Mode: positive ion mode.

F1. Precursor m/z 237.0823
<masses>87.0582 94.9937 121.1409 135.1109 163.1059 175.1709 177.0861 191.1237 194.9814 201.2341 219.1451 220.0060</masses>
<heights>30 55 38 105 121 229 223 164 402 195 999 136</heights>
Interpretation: Reads as calcium adduct ion (CaC8H21O3S+). A better scan would help confirm this. It comes off at 0.7 min.

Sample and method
Sample origin: Homo sapiens
Acquired on: LTQ Orbitrap Velos
Preparation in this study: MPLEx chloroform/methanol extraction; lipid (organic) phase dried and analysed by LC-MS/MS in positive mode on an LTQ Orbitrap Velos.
Material: Calu-3 2B4 cells
Treatment: mock infection
Method: lipidomics, positive mode
Time: 3 hours
Title: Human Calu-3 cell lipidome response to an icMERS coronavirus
